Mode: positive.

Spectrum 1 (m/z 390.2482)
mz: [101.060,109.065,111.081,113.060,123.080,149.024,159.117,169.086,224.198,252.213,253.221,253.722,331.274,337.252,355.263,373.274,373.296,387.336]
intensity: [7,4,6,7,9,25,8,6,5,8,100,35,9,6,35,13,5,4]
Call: Ion formula probably C19H36NO7+. This scan alone may not settle the call. Elutes at 365 s.

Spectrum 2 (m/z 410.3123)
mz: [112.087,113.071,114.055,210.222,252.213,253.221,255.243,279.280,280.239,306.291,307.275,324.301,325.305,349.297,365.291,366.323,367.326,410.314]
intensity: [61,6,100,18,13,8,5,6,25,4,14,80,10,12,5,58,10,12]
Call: Neutral losses: CO2 to 366.323. Tentative formulas, best first: C21H40N5O3+ (score 0.80, explains 82%). If right, neutral C21H39N5O3, [M+H]+. Assuming C21H40N5O3+: peaks explained: 366.323 C20H40N5O+, 365.291 C20H37N4O2+, 349.297 C20H37N4O+, 324.301 C19H38N3O+, 307.275 C19H35N2O+, 306.291 C19H36N3+, 280.239 C16H30N3O+, 279.280 C18H35N2+, 255.243 C15H31N2O+, 210.222 C14H28N+, 114.055 C5H8NO2+, 113.071 C5H9N2O+, 112.087 C5H10N3+. Elutes at 375 s.

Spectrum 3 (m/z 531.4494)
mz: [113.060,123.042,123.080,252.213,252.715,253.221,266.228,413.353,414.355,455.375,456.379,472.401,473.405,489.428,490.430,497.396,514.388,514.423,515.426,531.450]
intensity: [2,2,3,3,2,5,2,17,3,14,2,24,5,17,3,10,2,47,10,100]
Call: Neutral losses: NH3 to 514.423. Low-mass fragments fit 123.080 C8H11O+. Tentative formulas, best first: C28H59N4O5+ (score 0.10, explains 58%); C31H60N2NaO3+ (score 0.09, explains 50%). Elutes at 370 s.

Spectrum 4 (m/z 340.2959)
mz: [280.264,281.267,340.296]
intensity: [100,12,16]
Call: Ion formula probably C19H38N3O2+. Estimated probability 0.79. Elutes at 406 s.
Peak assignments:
280.264: C18H34NO+ (CH4N2O lost)
340.296: C19H38N3O2+ (precursor)

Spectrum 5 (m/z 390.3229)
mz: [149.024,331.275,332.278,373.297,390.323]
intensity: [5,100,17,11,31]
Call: Ion formula probably C22H40N5O+. Estimated probability 0.79. Elutes at 386 s.
Peak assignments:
331.275: C21H35N2O+ (CH5N3 lost)
373.297: C22H37N4O+ (NH3 lost)
390.323: C22H40N5O+ (precursor)

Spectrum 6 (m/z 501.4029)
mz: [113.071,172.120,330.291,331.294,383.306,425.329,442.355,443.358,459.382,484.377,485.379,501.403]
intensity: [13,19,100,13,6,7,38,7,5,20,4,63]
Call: Neutral losses: NH3 to 484.377. Low-mass fragments fit 172.120 C6H14N5O+, 113.071 C5H9N2O+. Tentative formulas, best first: C26H53N4O5+ (score 0.32, explains 66%). Elutes at 345 s.

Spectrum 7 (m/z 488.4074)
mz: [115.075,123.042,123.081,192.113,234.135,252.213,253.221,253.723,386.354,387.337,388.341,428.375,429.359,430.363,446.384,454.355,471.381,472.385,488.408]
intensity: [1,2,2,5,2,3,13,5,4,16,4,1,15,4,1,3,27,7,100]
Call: Neutral losses: NH3 to 471.381. Low-mass fragments fit 123.081 C8H11O+. Tentative formulas, best first: C26H54N3O5+ (score 0.25, explains 61%). Elutes at 363 s.

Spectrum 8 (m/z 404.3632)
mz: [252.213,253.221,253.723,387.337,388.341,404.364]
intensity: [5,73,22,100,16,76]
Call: Ion formula probably C25H46N3O+. Elutes at 358 s.

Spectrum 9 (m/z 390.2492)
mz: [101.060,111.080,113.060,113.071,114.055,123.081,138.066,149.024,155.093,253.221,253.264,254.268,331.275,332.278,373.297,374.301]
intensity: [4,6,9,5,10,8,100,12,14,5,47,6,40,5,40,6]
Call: Ion formula probably C19H36NO7+. This scan alone may not settle the call. Elutes at 406 s.

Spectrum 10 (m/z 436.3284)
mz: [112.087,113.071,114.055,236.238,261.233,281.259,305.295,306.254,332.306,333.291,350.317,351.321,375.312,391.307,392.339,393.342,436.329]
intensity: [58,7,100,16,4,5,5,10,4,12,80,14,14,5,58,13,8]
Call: Ion formula probably C23H42N5O3+. Estimated probability 0.79. Elutes at 391 s.
Chance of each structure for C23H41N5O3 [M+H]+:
NC(N)=NCC(=CC(=O)O)C(CCCCCCCCCCCCCO)NC1=NC=CC1 (23%)
other (77%)
Peak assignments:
112.087: C5H10N3+
113.071: C5H9N2O+
114.055: C5H8NO2+
236.238: C16H30N+
261.233: C17H29N2+
281.259: C17H33N2O+
305.295: C20H37N2+
306.254: C18H32N3O+
332.306: C21H38N3+
333.291: C21H37N2O+
350.317: C21H40N3O+ (C2H2N2O2 lost)
375.312: C22H39N4O+ (CH3NO2 lost)
391.307: C22H39N4O2+ (CH3NO lost)
392.339: C22H42N5O+ (CO2 lost)
436.329: C23H42N5O3+ (precursor)

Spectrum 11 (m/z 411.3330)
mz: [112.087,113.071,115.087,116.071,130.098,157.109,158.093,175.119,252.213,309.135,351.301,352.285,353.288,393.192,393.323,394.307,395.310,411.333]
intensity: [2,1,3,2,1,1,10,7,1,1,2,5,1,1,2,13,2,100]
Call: Tentatively the lipid FA 16:1 amide of arginine (C22H42N4O3, [M+H]+). Estimated probability 0.65. Elutes at 391 s.
Peak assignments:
112.087: C5H10N3+
113.071: C5H9N2O+
115.087: C5H11N2O+
116.071: C5H10NO2+
130.098: C5H12N3O+
157.109: C6H13N4O+
158.093: C6H12N3O2+
175.119: C6H15N4O2+
351.301: C21H39N2O2+ (CH4N2O lost)
352.285: C21H38NO3+ (CH5N3 lost)
393.323: C22H41N4O2+ (H2O lost)
394.307: C22H40N3O3+ (NH3 lost)
411.333: C22H43N4O3+ (precursor)

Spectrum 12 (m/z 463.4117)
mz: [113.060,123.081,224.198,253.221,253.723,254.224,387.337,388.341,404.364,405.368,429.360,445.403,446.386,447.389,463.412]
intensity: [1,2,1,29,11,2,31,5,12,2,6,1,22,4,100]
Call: Neutral losses: NH3 to 446.386. Low-mass fragments fit 123.081 C8H11O+. Elutes at 358 s.

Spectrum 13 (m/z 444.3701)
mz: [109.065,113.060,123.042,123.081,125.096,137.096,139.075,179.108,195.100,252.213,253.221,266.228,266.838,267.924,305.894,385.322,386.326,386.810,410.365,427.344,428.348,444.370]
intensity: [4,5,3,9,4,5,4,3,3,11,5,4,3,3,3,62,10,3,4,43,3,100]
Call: Neutral losses: NH3 to 427.344. Low-mass fragments fit 137.096 C9H13O+, 125.096 C8H13O+, 123.081 C8H11O+, 113.060 C6H9O2+, 109.065 C7H9O+. Elutes at 382 s.

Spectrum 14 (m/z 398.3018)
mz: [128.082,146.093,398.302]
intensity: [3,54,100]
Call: Low-mass fragments fit 146.093 C5H12N3O2+, 128.082 C5H10N3O+. Tentative formulas, best first: C21H40N3O4+ (score 0.42, explains 72%). Elutes at 398 s.

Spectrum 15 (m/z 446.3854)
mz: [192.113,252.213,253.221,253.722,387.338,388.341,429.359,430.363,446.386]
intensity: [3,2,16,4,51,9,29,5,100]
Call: Ion formula probably C26H48N5O+. Estimated probability 0.52. Elutes at 362 s.
Peak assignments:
192.113: C10H14N3O+
387.338: C25H43N2O+ (CH5N3 lost)
429.359: C26H45N4O+ (NH3 lost)
446.386: C26H48N5O+ (precursor)

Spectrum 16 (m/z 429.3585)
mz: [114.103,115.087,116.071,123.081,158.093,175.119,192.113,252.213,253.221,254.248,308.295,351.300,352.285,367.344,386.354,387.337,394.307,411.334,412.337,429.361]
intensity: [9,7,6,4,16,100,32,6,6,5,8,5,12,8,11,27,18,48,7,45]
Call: Neutral losses: HNCO to 386.354. Low-mass fragments fit 158.093 C6H12N3O2+, 116.071 C5H10NO2+, 115.087 C5H11N2O+, 114.103 C5H12N3+. Elutes at 366 s.

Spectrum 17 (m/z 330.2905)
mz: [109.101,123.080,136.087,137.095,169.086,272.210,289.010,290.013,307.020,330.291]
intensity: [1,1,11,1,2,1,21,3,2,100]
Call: Ion formula probably C21H36N3+. This ion alone may not settle the call. Elutes at 410 s.

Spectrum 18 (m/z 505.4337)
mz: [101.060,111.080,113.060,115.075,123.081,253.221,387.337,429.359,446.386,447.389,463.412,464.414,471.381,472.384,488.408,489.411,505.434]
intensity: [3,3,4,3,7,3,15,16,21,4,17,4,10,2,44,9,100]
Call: Neutral losses: NH3 to 488.408. Low-mass fragments fit 123.081 C8H11O+, 115.075 C6H11O2+, 113.060 C6H9O2+, 111.080 C7H11O+, 101.060 C5H9O2+. Elutes at 409 s.

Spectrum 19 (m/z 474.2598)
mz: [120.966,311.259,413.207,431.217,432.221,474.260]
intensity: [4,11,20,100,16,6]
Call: Tentatively the lipid LPE 16:1 (C21H42NO7P, [M+Na]+). Estimated probability 0.52. Elutes at 412 s.
Peak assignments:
311.259: C19H35O3+
413.207: C19H35NaO6P+ (C2H7NO lost)
431.217: C19H37NaO7P+ (C2H5N lost)
474.260: C21H42NNaO7P+ (precursor)

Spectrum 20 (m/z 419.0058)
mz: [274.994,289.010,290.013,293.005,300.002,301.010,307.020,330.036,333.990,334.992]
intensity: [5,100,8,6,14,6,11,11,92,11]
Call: Probably not a sample metabolite as such: iron adduct ion, FeC17H15O9+. Estimated probability 0.53. Elutes at 401 s.

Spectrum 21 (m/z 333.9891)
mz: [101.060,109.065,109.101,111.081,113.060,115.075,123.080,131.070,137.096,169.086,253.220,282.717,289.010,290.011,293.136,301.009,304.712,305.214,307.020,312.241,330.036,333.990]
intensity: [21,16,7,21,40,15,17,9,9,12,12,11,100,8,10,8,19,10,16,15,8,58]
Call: Low-mass fragments fit 131.070 C6H11O3+, 123.080 C8H11O+, 115.075 C6H11O2+, 113.060 C6H9O2+, 111.081 C7H11O+, 109.101 C8H13+, 109.065 C7H9O+, 101.060 C5H9O2+. Elutes at 369 s.

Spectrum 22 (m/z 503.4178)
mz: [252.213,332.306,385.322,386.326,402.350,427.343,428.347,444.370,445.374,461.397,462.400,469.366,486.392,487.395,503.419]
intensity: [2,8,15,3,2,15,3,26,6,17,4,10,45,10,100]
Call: Neutral losses: NH3 to 486.392. Tentative formulas, best first: C26H55N4O5+ (score 0.89, explains 62%). If right, neutral C26H54N4O5, [M+H]+. Assuming C26H55N4O5+: assigned ions: 486.392 C26H52N3O5+, 461.397 C25H53N2O5+, 444.370 C25H50NO5+, 402.350 C25H44N3O+, 385.322 C25H41N2O+. Elutes at 374 s.

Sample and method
Source: Pseudomonas sp. GV058
Acquired on: Q Exactive
Strain: Pseudomonas sp. GV058
Medium: R2A
Material: culture supernatant
Extract: methanol-water (1:1)
Method: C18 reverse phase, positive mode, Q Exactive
Title: Populus trees 153 microbial isolates
